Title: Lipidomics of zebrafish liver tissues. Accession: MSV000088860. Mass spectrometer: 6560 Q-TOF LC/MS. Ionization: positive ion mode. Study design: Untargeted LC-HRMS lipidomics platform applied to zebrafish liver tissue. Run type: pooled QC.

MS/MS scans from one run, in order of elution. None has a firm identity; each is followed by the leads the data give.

add_spectrum(id="F1", pepmass=828.5570, charge="1+", rt_sec=401, data=[(71.0847, 39, "C5H11+"), (86.0973, 28, "C5H12N+"), (162.9532, 51), (164.0068, 13, "C6H5NaO4+•"), (164.9595, 32, "C4HNNaO3P+•"), (184.0711, 80), (565.5502, 18), (645.4880, 26), (687.5751, 10), (768.5018, 12, "C44H74NaO7P+•"), (769.5031, 100, "C43H73NNaO7P+•"), (769.5563, 14), (770.4932, 21), (785.4968, 12, "C43H73NNaO8P+•")])
Interpretation: Tentative composition C46H80NNaO8P+.

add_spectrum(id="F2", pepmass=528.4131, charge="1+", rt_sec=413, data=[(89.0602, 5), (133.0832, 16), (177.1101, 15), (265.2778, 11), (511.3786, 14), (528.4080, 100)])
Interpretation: Tentative composition C26H58NO9+.

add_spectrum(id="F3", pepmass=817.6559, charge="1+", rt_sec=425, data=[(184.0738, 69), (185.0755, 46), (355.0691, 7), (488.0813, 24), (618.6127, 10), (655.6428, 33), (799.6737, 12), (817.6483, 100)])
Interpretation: Probably PC 38:1, C46H90NO8P, as [M+H]+. The selected precursor is its M+1 isotope peak. (p = 0.83)
